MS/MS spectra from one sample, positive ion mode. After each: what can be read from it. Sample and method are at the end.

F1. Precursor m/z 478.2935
(81.071;6) (C6H9+); (93.070;8) (C7H9+); (95.086;6) (C7H11+); (98.985;6) (H4O4P+); (107.087;5) (C8H11+); (121.102;5) (C9H13+); (123.121;5); (127.016;16) (C2H8O4P+); (147.119;4) (C11H15+); (148.998;12); (149.136;6); (155.012;14) (C3H8O5P+); (183.044;12); (201.054;9); (261.219;5); (335.193;4); (335.258;100) (C21H35O3+); (336.263;22)
Annotation: Tentatively CCC=CCC=CCC=CCCCCCCCC(=O)OCC(O)COP(=O)(O)OCC or a related isomer (C23H41O7P, [M+NH4]+). Estimated probability 0.56. Eluted at 7.1 min.
Possible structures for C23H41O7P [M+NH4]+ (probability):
CCC=CCC=CCC=CCCCCCCCC(=O)OCC(O)COP(=O)(O)OCC, p=0.56
none of these, p=0.44

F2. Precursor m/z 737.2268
(175.040;10) (C10H7O3+); (207.066;100) (C11H11O4+); (208.069;11); (351.108;9) (C17H19O8+); (369.118;11) (C17H21O9+)
Annotation: Ion C34H41O18+, likely [M+H-H2O]+ of C34H42O19; structure open. Estimated probability 0.95. Eluted at 4.5 min.
Possible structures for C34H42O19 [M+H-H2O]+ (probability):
1,2-Disinapoylgentiobiose, COc1cc(C=CC(=O)OC2OC(COC3OC(CO)C(O)C(O)C3O)C(O)C(O)C2OC(=O)C=Cc2cc(OC)c(O)c(OC)c2)cc(OC)c1O, p=0.06
3',6-Disinapoylsucrose, COc1cc(C=CC(=O)OCC2OC(OC3(CO)OC(CO)C(O)C3OC(=O)C=Cc3cc(OC)c(O)c(OC)c3)C(O)C(O)C2O)cc(OC)c1O, p=0.06
COc1cc(C=CC(=O)OCC2OC(CO)(OC3OC(CO)C(O)C(OC(=O)C=Cc4cc(OC)c(O)c(OC)c4)C3O)C(O)C2O)cc(OC)c1O, p=0.03
none of these, p=0.85

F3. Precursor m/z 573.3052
(155.011;15) (C3H8O5P+); (313.275;100) (C19H37O3+); (314.279;20)
Annotation: Likely the lipid LPI 16:0 (C25H49O12P, [M+H]+). Estimated probability 0.90. Eluted at 6.7 min.

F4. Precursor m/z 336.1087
(117.058;9); (128.051;8) (C9H6N+); (129.058;5); (130.066;13) (C9H8N+); (145.053;33); (146.059;7); (160.077;100) (C10H10NO+); (161.080;9)
Annotation: Tentatively COn1cc(CC2(O)C(=O)OC3C(O)COC32O)c2ccccc21 or a related isomer (C16H17NO7, [M+H]+). Estimated probability 0.53. Eluted at 4.3 min.
Possible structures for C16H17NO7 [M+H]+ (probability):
COn1cc(CC2(O)C(=O)OC3C(O)COC32O)c2ccccc21, p=0.53
none of these, p=0.47

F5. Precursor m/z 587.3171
(85.102;6) (C6H13+); (155.012;18); (261.034;8); (327.290;100) (C20H39O3+); (328.292;28); (329.293;6); (335.072;6) (C9H20O11P+); (558.012;8)
Annotation: Tentatively the lipid LPI 17:0 (C26H51O12P, [M+H]+). Estimated probability 0.59. Eluted at 7.0 min.

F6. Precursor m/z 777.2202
(207.066;38) (C11H11O4+); (208.070;6); (225.076;5); (351.108;5); (369.118;5); (553.152;100); (554.156;23); (555.157;6); (777.222;10) (C34H42NaO19+ (precursor))
Annotation: Tentatively COc1cc(C=CC(=O)OC2OC(COC3OC(CO)C(O)C(O)C3O)C(OC(=O)C=Cc3cc(OC)c(O)c(OC)c3)C(O)C2O)cc(OC)c1O or a related isomer (C34H42O19, [M+Na]+). Estimated probability 0.52. Eluted at 4.2 min.
Possible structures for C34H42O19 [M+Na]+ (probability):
1,2-Disinapoylgentiobiose, COc1cc(C=CC(=O)OC2OC(COC3OC(CO)C(O)C(O)C3O)C(O)C(O)C2OC(=O)C=Cc2cc(OC)c(O)c(OC)c2)cc(OC)c1O, p=0.21
Sibiricose A4, COc1cc(C=CC(=O)OC2C(CO)OC(OC3(CO)OC(CO)C(O)C3OC(=O)C=Cc3cc(OC)c(O)c(OC)c3)C(O)C2O)cc(OC)c1O, p=0.07
COc1cc(C=CC(=O)OCC2OC(OCC3OC(OC(=O)C=Cc4cc(OC)c(O)c(OC)c4)C(O)C(O)C3O)C(O)C(O)C2O)cc(OC)c1O, p=0.06
COc1cc(C=CC(=O)OC2OC(COC3OC(CO)C(O)C(O)C3O)C(OC(=O)C=Cc3cc(OC)c(O)c(OC)c3)C(O)C2O)cc(OC)c1O, p=0.04
3',6-Disinapoylsucrose, COc1cc(C=CC(=O)OCC2OC(OC3(CO)OC(CO)C(O)C3OC(=O)C=Cc3cc(OC)c(O)c(OC)c3)C(O)C(O)C2O)cc(OC)c1O, p=0.04
none of these, p=0.58

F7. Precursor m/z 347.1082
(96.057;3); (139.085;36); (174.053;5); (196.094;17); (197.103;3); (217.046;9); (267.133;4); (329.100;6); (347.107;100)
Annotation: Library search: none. Tentative formulas, best first: C11H20N2NaO9+ (100% of fragment height). Top candidate: [M+Na]+ of C11H20N2O9. If C11H20N2NaO9+: peaks explained: 329.100 C11H18N2NaO8+, 197.103 C7H17O6+, 196.094 C8H15NNaO3+, 139.085 C5H12N2NaO+. Losses from the precursor: H2O to 329.100. Eluted at 3.8 min.

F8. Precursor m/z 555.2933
(81.069;5) (C6H9+); (98.985;11) (H4O4P+); (155.011;100) (C3H8O5P+); (198.973;7); (239.232;7); (313.275;31) (C19H37O3+); (314.276;6)
Annotation: Likely the lipid LPI 16:0 (C25H49O12P, [M+H-H2O]+). Estimated probability 0.73. Eluted at 6.7 min.

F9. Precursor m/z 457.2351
(93.072;10) (C7H9+); (95.088;6); (98.985;29); (109.103;8) (C8H13+); (119.088;5); (121.102;17) (C9H13+); (123.118;4) (C9H15+); (127.016;39); (131.087;5) (C10H11+); (133.104;7); (135.120;9); (147.118;6) (C11H15+); (155.012;60); (183.043;30); (201.055;13); (243.214;4) (C18H27+); (261.222;8); (335.259;100) (C19H36NaO3+); (336.262;5); (337.274;5) (C19H38NaO3+); (457.237;7) (C21H39NaO7P+ (precursor))
Annotation: Likely the lipid LPA 18:2 (C21H39O7P, [M+Na]+). This scan alone may not settle the call. Estimated probability 0.90. Eluted at 7.1 min.

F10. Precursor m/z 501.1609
(145.029;19) (C9H5O2+); (177.056;100) (C10H9O3+); (178.059;13); (195.066;5) (C10H11O4+)
Annotation: Ion C22H29O13+, likely [M+H-H2O]+ of C22H30O14; structure open. Estimated probability 0.88. Eluted at 4.3 min.
Possible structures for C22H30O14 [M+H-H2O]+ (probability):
Sibiricose A5, COc1cc(C=CC(=O)OC2C(O)C(CO)OC2(CO)OC2OC(CO)C(O)C(O)C2O)ccc1O, p=0.08
Arillatose B, COc1cc(C=CC(=O)OCC2OC(OC3(CO)OC(CO)C(O)C3O)C(O)C(O)C2O)ccc1O, p=0.06
none of these, p=0.86

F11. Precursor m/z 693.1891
(160.077;9) (C10H10NO+); (177.056;5) (C10H9O3+); (197.006;48); (198.013;28); (199.020;9); (215.018;16); (327.072;57); (328.079;83); (329.082;13); (337.109;4); (358.090;100); (359.094;14)
Annotation: Tentative composition C32H34N2NaO14+. Estimated probability 0.68. Eluted at 4.3 min.

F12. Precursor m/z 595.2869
(176.991;6); (203.050;3); (265.010;20); (283.022;43); (284.024;3); (313.274;36) (C19H37O3+); (314.277;9); (315.281;3); (335.192;3); (353.268;4); (357.053;8); (415.223;30) (C19H37NaO6P+); (416.230;7); (433.235;18) (C19H39NaO7P+); (434.233;4); (537.304;23); (538.306;10); (577.266;3); (595.286;100) (C25H49NaO12P+ (precursor))
Annotation: Tentatively the lipid LPI 16:0 (C25H49O12P, [M+Na]+). Estimated probability 0.68. Eluted at 6.7 min.

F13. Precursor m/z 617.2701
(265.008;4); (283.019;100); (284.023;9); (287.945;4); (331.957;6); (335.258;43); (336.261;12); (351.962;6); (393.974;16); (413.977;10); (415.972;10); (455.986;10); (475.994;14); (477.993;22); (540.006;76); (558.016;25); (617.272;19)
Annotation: Ion C27H47NaO12P+, likely [M+Na]+ of C27H47O12P; structure open. Much of the strong signal is not assigned to this ion. Eluted at 6.2 min.

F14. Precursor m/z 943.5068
(148.998;19) (C2H7NaO4P+); (335.258;13); (336.263;5); (483.250;100); (484.252;24)
Annotation: Tentatively CCC=CCC=CCC=CCCCCCCCC(=O)OCC(O)COP(=O)(O)OCC or a related isomer (C23H41O7P, [2M+Na]+). Another ion of the same compound would help confirm this. Estimated probability 0.52. Eluted at 7.1 min.

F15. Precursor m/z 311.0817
(92.050;18) (C6H6N+ (piece *c1ccc(N)cc1)); (108.045;41) (C6H6NO+); (141.054;6); (154.064;11); (155.067;8); (156.011;39) (C6H6NO2S+ (piece *S(=O)(=O)c1ccc(N)cc1)); (156.077;100) (C6H10N3O2+ (piece *Nc1cc(OC)nc(OC)n1)); (157.016;4); (157.080;7); (173.058;9) (C6H9N2O4+); (218.022;7); (230.077;5); (245.104;13) (C12H13N4O2+ (loss of H2O2S)); (311.080;18) (C12H15N4O4S+ (precursor))
Annotation: Likely Sulfadimethoxine, COc1cc(NS(=O)(=O)c2ccc(N)cc2)nc(OC)n1 (C12H14N4O4S, [M+H]+). Class: Benzene and substituted derivatives. Estimated probability 0.79. Eluted at 4.4 min.
Possible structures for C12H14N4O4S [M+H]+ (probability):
Sulfadimethoxine, COc1cc(NS(=O)(=O)c2ccc(N)cc2)nc(OC)n1, p=0.79
sulphamoprine, COc1cc(OC)nc(NS(=O)(=O)c2ccc(N)cc2)n1, p=0.09
Sulfadoxine, COc1ncnc(NS(=O)(=O)c2ccc(N)cc2)c1OC, p=0.05
none of these, p=0.07

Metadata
Source given for the study: food metagenome
Mass spectrometer: maXis
Sample: setting: solid material, frozen; method: C18 reverse phase UHPLC, ESI positive, Bruker maXis impact HD; extract: ethanol-water (19:1); food category: food_source_plant; material: Broccoli_raw
Study: GFOP - Food - Beverage - Data set 1
Accession: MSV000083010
